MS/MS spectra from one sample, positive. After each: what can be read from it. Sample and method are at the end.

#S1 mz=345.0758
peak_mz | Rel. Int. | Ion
56.9654 | 2 | 
84.9602 | 10 | 
193.0161 | 2 | 
299.0715 | 7 | C20H11O3+ (CH2O2 lost)
303.3196 | 4 | 
317.0805 | 100 | C20H13O4+ (CO lost)
317.1113 | 2 | 
335.0910 | 85 | 
345.0736 | 5 | precursor
Assignment: Tentative composition C21H13O5+. Observed at 1.6 min.

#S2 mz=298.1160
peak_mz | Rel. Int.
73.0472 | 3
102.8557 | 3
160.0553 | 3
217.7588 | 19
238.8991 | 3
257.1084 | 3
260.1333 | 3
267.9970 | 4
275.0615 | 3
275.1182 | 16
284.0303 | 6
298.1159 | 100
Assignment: The ion is C14H17N3NaO3+. This ion alone may not settle the call. Observed at 1.7 min.

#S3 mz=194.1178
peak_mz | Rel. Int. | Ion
58.0658 | 24 | C3H8N+ (C8H8O2 lost)
82.9338 | 7 | 
105.0702 | 10 | C8H9+ (C3H7NO2 lost)
109.9712 | 6 | 
121.0650 | 99 | C8H9O+ (C3H7NO lost)
135.0440 | 100 | C8H7O2+ (C3H9N lost)
141.9704 | 12 | 
142.9794 | 6 | 
149.0595 | 7 | C9H9O2+ (C2H7N lost)
152.0705 | 9 | C8H10NO2+ (C3H6 lost)
156.9580 | 7 | 
170.9727 | 17 | 
194.1174 | 88 | precursor
Assignment: C11H16NO2+; most likely C11H15NO2 as [M+H]+. No structure assigned. Observed at 1.7 min.

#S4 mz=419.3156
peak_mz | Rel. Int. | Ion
57.0705 | 55 | C4H9+
61.8958 | 6 | 
64.9312 | 5 | 
71.0861 | 100 | C5H11+
85.1019 | 47 | C6H13+
132.8996 | 6 | 
149.0233 | 78 | C8H5O3+
184.9660 | 7 | 
303.3383 | 6 | 
314.0730 | 6 | 
319.2794 | 8 | 
Assignment: C26H43O4+; most likely C26H42O4 as [M+H]+. No structure assigned. Class: Benzene and substituted derivatives. Observed at 1.7 min.
Chance of each structure for C26H42O4 [M+H]+: Diisononyl phthalate, CC(C)CCCCCCOC(=O)c1ccccc1C(=O)OCCCCCCC(C)C: 0.30 | Bis(3,5,5-trimethylhexyl) phthalate, CC(CCOC(=O)c1ccccc1C(=O)OCCC(C)CC(C)(C)C)CC(C)(C)C: 0.05 | bis(2,4-dimethylheptyl) benzene-1,2-dicarboxylate, CCCC(C)CC(C)COC(=O)c1ccccc1C(=O)OCC(C)CC(C)CCC: 0.03 | other: 0.62

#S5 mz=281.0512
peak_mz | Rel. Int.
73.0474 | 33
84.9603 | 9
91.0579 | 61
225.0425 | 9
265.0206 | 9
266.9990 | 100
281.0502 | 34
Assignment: Reads as siloxane background ion. Observed at 1.7 min.

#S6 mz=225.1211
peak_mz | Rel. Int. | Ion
84.0447 | 9 | C4H6NO+ (C5H12NNaO2 lost)
86.0604 | 5 | C4H8NO+ (C5H10NNaO2 lost)
86.0967 | 16 | C5H12N+ (C4H6NNaO3 lost)
97.0655 | 5 | C6H9O+ (C3H9N2NaO2 lost)
129.0675 | 5 | 
181.1323 | 5 | C8H18N2NaO+ (CO2 lost)
197.1281 | 7 | 
220.2791 | 17 | 
225.1219 | 100 | precursor
Assignment: Tentative composition C9H18N2NaO3+. This ion alone may not settle the call. Observed at 1.8 min.

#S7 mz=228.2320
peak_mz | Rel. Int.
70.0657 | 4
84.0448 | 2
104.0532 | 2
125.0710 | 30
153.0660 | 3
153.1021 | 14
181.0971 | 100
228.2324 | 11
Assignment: No confident match or formula. Observed at 1.8 min.

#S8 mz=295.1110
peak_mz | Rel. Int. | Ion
84.0447 | 7 | C4H6NO+
85.0402 | 14 | C3H5N2O+
107.0494 | 17 | C7H7O+ (C7H12N2O2S lost)
113.0348 | 4 | 
136.0755 | 7 | C8H10NO+ (C6H9NO2S lost)
141.0659 | 13 | C6H9N2O2+ (C8H10OS lost)
146.0596 | 9 | C9H8NO+ (C5H11NO2S lost)
147.0439 | 4 | C9H7O2+ (C5H12N2OS lost)
202.0865 | 11 | C12H12NO2+ (C2H7NOS lost)
218.7945 | 6 | 
218.8204 | 7 | 
219.1125 | 15 | C12H15N2O2+ (C2H4OS lost)
231.1116 | 8 | 
247.1075 | 100 | C13H15N2O3+ (CH4S lost)
Assignment: Likely CSCCC1NC(=O)C(Cc2ccc(O)cc2)NC1=O or a close isomer (C14H18N2O3S, [M+H]+). Class: Carboxylic acids and derivatives. Observed at 1.8 min.
Chance of each structure for C14H18N2O3S [M+H]+: CSCCC1NC(=O)C(Cc2ccc(O)cc2)NC1=O: 0.76 | other: 0.24

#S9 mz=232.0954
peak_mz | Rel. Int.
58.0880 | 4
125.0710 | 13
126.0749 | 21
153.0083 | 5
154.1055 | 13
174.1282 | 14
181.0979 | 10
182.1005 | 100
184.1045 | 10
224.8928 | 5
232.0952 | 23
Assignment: Small ions: 125.0710 C6H9N2O+. Observed at 1.8 min.

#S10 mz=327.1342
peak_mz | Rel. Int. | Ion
89.0606 | 5 | 
107.0494 | 33 | C7H7O+
114.0433 | 4 | 
119.0496 | 5 | C8H7O+
136.0756 | 100 | C8H10NO+ (C10H9NO3 lost)
193.0995 | 4 | 
221.0936 | 13 | 
224.8727 | 4 | 
224.8936 | 4 | 
254.1177 | 4 | C16H16NO2+ (C2H3NO2 lost)
260.0754 | 4 | 
268.2990 | 4 | 
309.0385 | 7 | 
327.1322 | 4 | precursor
Assignment: Likely O=C1NC(Cc2ccc(O)cc2)C(=O)NC1Cc1ccc(O)cc1 or a close isomer (C18H18N2O4, [M+H]+). Class: Carboxylic acids and derivatives. Observed at 1.8 min.
Chance of each structure for C18H18N2O4 [M+H]+: O=C1NC(Cc2ccc(O)cc2)C(=O)NC1Cc1ccc(O)cc1: 0.77 | other: 0.23

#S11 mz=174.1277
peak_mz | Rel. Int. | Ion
57.0340 | 6 | 
72.0449 | 3 | 
102.0207 | 3 | 
118.0652 | 11 | C8H8N+ (C4H8 lost)
118.1232 | 3 | 
130.0522 | 4 | 
132.0810 | 26 | C9H10N+ (C3H6 lost)
139.0570 | 5 | 
144.0807 | 3 | C10H10N+ (C2H6 lost)
145.0888 | 7 | C10H11N+•
146.0597 | 9 | 
159.1040 | 8 | C11H13N+•
174.1277 | 100 | precursor
Assignment: Likely 2,2,4-Trimethyl-1,2-dihydroquinoline, CC1=CC(C)(C)Nc2ccccc21 (C12H15N, [M+H]+). Observed at 1.8 min.
Chance of each structure for C12H15N [M+H]+: 2,2,4-Trimethyl-1,2-dihydroquinoline, CC1=CC(C)(C)Nc2ccccc21: 0.74 | other: 0.26

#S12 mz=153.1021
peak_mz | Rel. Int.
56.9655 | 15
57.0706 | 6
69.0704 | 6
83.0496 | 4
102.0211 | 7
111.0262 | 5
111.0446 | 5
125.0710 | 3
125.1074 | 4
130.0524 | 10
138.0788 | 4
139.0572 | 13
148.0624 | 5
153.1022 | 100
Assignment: C8H13N2O+; most likely C8H12N2O as [M+H]+. No structure assigned. Observed at 1.8 min.

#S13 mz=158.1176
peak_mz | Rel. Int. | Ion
69.0704 | 6 | C5H9+ (C3H7NO2 lost)
78.9975 | 3 | 
86.0969 | 100 | C5H12N+ (C3H4O2 lost)
87.1002 | 3 | 
97.0079 | 11 | 
102.0552 | 3 | 
106.9923 | 7 | 
125.0026 | 30 | 
158.1172 | 6 | precursor
Assignment: C8H16NO2+; most likely C8H15NO2 as [M+H]+. No structure assigned. Observed at 1.9 min.

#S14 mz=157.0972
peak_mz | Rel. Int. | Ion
56.0502 | 9 | C3H6N+ (C4H7NO2 lost)
69.0705 | 22 | C5H9+ (C2H4N2O2 lost)
73.0403 | 5 | C2H5N2O+ (C5H8O lost)
86.0969 | 100 | C5H12N+ (C2HNO2 lost)
97.0079 | 3 | 
101.0713 | 3 | 
112.1123 | 22 | 
125.0027 | 8 | 
129.1024 | 35 | C6H13N2O+ (CO lost)
157.0972 | 10 | precursor
Assignment: C7H13N2O2+; most likely C7H12N2O2 as [M+H]+. No structure assigned. Observed at 1.9 min.
Chance of each structure: 5-isobutylhydantoin, CC(C)CC1NC(=O)NC1=O as [M+H]+: 0.14 | 5-butan-2-ylimidazolidine-2,4-dione, CCC(C)C1NC(=O)NC1=O as [M+H]+: 0.05 | CC(C)CC(NC(N)=O)C(=O)O as [M+H-H2O]+: 0.04 | other: 0.77

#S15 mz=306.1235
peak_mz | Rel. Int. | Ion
74.0975 | 3 | 
99.9317 | 2 | 
125.9107 | 2 | 
142.9087 | 2 | 
219.0919 | 7 | C15H11N2+ (C3H5NO2 lost)
224.8902 | 3 | 
233.1066 | 2 | 
234.9247 | 2 | 
260.1183 | 6 | C17H14N3+ (CH2O2 lost)
273.0901 | 4 | 
283.0765 | 12 | 
288.1128 | 100 | C18H14N3O+ (H2O lost)
296.0143 | 3 | 
306.1228 | 17 | precursor
Assignment: C18H16N3O2+; most likely C18H15N3O2 as [M+H]+. No structure assigned. Observed at 1.9 min.

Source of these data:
Sample origin: Bacillus subtilis
Mass spectrometer: Q Exactive HF
Preparation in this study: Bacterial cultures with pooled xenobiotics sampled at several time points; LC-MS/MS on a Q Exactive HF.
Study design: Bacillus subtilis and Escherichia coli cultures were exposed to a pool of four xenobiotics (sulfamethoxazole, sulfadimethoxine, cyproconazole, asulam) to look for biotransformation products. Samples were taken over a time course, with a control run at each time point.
Sample metadata: time: time point 9; method: Q Exactive HF
Project: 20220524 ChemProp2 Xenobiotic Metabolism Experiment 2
